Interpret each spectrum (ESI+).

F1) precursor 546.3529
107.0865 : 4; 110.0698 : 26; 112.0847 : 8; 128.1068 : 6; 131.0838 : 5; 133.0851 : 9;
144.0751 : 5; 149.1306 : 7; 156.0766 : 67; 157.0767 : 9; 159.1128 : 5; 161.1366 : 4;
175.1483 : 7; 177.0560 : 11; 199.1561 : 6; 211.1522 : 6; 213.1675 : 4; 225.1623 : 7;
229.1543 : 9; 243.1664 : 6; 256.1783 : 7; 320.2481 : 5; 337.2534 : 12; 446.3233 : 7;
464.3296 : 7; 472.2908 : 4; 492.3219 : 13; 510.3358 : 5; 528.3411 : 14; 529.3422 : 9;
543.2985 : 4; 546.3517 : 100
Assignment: Precursor loses H2O to 528.3411, 3 H2O to 492.3219. [M+H]+ of C30H47N3O6; a weak lead is His-CA, CC(CCC(=O)NC(Cc1cnc[nH]1)C(=O)O)C1CCC2C3C(O)CC4CC(O)CCC4(C)C3CC(O)C12C or something close to it. Likely class: Steroids and steroid derivatives. tR 4.4 min.
Candidates for C30H47N3O6 [M+H]+, with the chance of each: His-CA, CC(CCC(=O)NC(Cc1cnc[nH]1)C(=O)O)C1CCC2C3C(O)CC4CC(O)CCC4(C)C3CC(O)C12C (0.15) | CC(CCC(=O)c1ncc(CC(N)C(=O)O)[nH]1)C1CCC2C3C(O)CC4CC(O)CCC4(C)C3CC(O)C12C (0.12) | other (0.73)

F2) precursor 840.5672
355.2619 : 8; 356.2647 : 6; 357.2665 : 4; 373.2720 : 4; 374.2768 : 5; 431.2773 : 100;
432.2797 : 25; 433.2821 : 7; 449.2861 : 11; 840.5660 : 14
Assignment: Best ion formula, uncertain: C48H80NaO10+. What was isolated is the M+1 isotope of that ion. tR 5.2 min.

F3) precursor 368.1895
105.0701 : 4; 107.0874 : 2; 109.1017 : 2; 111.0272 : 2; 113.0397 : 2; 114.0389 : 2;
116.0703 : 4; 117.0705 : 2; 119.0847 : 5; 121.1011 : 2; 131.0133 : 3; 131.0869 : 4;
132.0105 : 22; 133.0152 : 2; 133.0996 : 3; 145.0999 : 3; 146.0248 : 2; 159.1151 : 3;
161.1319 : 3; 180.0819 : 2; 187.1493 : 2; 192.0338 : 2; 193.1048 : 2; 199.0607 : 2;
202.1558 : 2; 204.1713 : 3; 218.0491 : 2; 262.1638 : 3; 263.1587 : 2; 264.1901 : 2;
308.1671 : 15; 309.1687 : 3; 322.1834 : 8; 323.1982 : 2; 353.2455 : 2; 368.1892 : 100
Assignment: Precursor loses CH2O2 to 322.1834, C2H4O2 to 308.1671. Ion C19H30NO4S+, likely [M+H]+ of C19H29NO4S; structure open. tR 5.0 min.

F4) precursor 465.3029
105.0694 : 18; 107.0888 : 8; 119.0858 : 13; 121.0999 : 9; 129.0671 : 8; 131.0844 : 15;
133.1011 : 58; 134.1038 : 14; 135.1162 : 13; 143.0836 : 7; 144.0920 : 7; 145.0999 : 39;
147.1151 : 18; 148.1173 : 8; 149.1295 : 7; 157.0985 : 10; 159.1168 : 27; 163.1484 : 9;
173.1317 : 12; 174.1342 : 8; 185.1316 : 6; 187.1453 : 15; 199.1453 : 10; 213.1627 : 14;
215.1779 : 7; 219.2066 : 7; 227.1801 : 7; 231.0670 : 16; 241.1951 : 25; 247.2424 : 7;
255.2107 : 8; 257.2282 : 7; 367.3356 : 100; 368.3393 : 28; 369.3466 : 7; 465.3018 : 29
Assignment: Best ion formula, uncertain: C27H45O4S+. A better scan would help confirm this. tR 7.0 min.
Candidates, with the chance of each: Vitamin D3 sulfoconjugate, C=C1CCC(OS(=O)(=O)O)CC1=CC=C1CCCC2(C)C1CCC2C(C)CCCC(C)C as [M+H]+ (0.06) | CC(C)CCCC(C)C1CCC2C3CC=C4CCCC5(OS(=O)(=O)O5)C4(C)C3CCC12C as [M+H]+ (0.04) | CC(C)CCCC(C)C1CCC2C3C(O)C=C4CC(OS(=O)(=O)O)CCC4(C)C3CCC12C as [M+H-H2O]+ (0.03) | cholesta-5,7-dien-3beta-ol 3-sulfate, CC(C)CCCC(C)C1CCC2C3=CC=C4CC(OS(=O)(=O)O)CCC4(C)C3CCC21C as [M+H]+ (0.03) | other (0.84)

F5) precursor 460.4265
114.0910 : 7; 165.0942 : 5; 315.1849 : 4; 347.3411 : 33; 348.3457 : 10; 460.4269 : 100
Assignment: Best ion formula, uncertain: C29H54N3O+. tR 8.0 min.

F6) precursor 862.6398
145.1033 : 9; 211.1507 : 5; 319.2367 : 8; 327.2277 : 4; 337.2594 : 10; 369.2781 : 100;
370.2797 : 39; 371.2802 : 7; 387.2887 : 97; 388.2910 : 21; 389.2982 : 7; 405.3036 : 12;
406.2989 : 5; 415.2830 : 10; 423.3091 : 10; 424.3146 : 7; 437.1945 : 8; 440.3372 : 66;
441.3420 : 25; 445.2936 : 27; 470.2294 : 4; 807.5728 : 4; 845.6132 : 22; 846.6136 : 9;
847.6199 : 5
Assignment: Precursor loses NH3 to 845.6132. Best ion formula, uncertain: C50H88NO10+. This ion alone may not settle the call. tR 5.9 min.

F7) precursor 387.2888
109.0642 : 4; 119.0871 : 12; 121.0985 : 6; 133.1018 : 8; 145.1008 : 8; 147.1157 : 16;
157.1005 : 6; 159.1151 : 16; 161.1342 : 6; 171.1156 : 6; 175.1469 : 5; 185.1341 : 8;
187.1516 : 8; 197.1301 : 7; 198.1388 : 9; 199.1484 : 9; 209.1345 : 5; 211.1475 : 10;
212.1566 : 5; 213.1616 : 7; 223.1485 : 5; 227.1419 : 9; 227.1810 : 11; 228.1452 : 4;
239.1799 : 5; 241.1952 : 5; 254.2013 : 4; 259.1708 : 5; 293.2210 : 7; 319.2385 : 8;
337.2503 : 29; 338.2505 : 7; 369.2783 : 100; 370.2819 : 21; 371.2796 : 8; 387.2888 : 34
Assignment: Precursor loses H2O to 369.2783. Likely Cholic Acid, Methyl Ester, COC(=O)CCC(C)C1CCC2C3C(O)CC4CC(O)CCC4(C)C3CC(O)C12C or a close isomer (C25H42O5, [M+H-2H2O]+). Likely class: Steroids and steroid derivatives. A better scan would help confirm this. tR 5.9 min.
Candidates for C25H42O5 [M+H-2H2O]+, with the chance of each: Cholic Acid, Methyl Ester, COC(=O)CCC(C)C1CCC2C3C(O)CC4CC(O)CCC4(C)C3CC(O)C12C (0.22) | other (0.78)

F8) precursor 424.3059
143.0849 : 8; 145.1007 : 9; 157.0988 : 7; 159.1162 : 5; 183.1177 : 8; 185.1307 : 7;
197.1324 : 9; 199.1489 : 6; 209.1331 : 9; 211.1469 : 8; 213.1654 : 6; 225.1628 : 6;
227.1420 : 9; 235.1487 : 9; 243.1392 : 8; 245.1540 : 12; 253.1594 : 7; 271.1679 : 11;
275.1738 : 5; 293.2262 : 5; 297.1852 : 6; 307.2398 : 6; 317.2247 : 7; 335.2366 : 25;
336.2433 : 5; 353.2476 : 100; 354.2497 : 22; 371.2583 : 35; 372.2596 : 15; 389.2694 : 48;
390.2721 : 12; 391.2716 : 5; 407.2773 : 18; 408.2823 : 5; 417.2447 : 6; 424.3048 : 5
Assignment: Precursor loses NH3 to 407.2773. [M+NH4]+ of C24H38O5; best candidate, uncertain: 7-Ketodeoxycholic acid, CC(CCC(=O)O)C1CCC2C3C(=O)CC4CC(O)CCC4(C)C3CC(O)C12C. tR 4.9 min.
Candidates for C24H38O5 [M+NH4]+, with the chance of each: 7-Ketodeoxycholic acid, CC(CCC(=O)O)C1CCC2C3C(=O)CC4CC(O)CCC4(C)C3CC(O)C12C (0.65) | other (0.35)

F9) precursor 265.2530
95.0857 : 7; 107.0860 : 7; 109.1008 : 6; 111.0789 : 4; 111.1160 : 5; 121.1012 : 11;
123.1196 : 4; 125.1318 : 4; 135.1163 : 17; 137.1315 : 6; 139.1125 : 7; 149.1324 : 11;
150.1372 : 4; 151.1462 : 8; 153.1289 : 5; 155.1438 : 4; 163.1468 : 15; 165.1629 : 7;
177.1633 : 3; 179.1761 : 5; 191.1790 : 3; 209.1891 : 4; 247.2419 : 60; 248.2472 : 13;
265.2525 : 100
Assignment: Precursor loses H2O to 247.2419. Ion C18H33O+, likely [M+H]+ of C18H32O; structure open. tR 8.1 min.

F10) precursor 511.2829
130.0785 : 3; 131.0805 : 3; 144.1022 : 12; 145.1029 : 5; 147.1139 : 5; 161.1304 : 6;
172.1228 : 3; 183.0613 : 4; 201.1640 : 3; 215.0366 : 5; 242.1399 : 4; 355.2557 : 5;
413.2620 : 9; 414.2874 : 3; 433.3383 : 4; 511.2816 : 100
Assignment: Ion C26H43N2O6S+, likely [M+H]+ of C26H42N2O6S; structure open. A better scan would help confirm this. tR 4.5 min.
Candidates for C26H42N2O6S [M+H]+, with the chance of each: Leukotriene d4 methyl ester, CCCCCC=CCC=CC=CC=CC(SCC(N)C(=O)NCC(=O)O)C(O)CCCC(=O)OC (0.25) | other (0.75)

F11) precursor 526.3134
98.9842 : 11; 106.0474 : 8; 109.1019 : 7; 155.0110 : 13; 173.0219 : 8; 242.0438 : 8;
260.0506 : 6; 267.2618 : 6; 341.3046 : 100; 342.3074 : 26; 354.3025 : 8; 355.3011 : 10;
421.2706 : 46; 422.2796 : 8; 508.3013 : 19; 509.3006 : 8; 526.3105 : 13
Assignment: Precursor loses H2O to 508.3013. Probably LPS 18:0, C24H48NO9P, as [M+H]+. tR 7.7 min.

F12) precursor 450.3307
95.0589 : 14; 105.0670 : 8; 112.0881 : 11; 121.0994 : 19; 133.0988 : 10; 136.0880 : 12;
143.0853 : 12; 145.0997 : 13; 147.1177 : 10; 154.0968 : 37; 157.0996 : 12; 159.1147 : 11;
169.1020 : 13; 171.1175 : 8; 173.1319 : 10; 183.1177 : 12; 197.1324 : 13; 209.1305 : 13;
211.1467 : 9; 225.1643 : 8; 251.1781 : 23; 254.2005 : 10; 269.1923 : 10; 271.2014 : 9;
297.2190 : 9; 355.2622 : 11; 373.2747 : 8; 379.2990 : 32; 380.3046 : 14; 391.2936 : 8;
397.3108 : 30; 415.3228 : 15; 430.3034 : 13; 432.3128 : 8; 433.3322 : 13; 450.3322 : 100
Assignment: Small ions: 173.1319 C13H17+, 154.0968 C7H12N3O+, 143.0853 C11H11+. tR 4.9 min.

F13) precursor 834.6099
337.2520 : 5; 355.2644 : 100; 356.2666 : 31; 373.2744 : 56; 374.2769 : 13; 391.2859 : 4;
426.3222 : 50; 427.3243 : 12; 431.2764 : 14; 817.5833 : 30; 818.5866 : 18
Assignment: Precursor loses NH3 to 817.5833. Ion formula C48H84NO10+; adduct and structure open. Likely class: Steroids and steroid derivatives. tR 5.2 min.

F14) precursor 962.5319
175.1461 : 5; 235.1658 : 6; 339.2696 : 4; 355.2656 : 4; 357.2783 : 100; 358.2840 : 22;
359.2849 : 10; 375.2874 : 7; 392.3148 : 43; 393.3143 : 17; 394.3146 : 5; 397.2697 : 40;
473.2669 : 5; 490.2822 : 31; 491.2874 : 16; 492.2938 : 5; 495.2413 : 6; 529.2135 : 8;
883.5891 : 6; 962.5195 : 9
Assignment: Best ion formula, uncertain: C48H84NO14S2+. This ion alone may not settle the call. tR 5.1 min.

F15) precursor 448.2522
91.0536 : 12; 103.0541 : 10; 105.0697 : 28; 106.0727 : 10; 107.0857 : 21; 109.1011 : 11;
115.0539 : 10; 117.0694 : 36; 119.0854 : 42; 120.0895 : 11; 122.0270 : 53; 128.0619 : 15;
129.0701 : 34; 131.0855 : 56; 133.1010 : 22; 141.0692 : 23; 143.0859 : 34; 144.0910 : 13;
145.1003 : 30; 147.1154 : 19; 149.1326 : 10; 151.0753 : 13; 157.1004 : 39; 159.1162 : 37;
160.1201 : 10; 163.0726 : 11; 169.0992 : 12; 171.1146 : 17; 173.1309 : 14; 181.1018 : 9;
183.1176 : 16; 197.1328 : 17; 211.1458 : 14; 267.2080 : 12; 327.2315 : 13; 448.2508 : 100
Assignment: Best ion formula, uncertain: C25H38NO4S+. tR 5.9 min.

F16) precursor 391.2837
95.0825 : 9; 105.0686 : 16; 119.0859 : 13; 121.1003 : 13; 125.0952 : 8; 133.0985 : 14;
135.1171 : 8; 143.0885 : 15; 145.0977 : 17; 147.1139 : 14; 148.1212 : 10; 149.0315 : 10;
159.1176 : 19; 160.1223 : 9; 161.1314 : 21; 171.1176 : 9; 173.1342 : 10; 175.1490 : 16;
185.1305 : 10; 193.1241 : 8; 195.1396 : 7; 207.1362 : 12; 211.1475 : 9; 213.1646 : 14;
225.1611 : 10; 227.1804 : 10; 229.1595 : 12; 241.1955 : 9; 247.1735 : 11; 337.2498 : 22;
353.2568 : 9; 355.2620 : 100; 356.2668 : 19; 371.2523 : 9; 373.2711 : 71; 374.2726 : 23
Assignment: Precursor loses H2O to 373.2711, 2 H2O to 355.2620, 3 H2O to 337.2498. Ion formula C24H39O4+; adduct and structure open. tR 4.9 min.

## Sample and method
Species: Homo sapiens
Instrument: maXis
Study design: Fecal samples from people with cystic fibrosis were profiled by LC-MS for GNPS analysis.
Clinical group: cystic fibrosis
Material: feces
Dataset: CF Fecal study
Tags: cystic fibrosis, fecal
MassIVE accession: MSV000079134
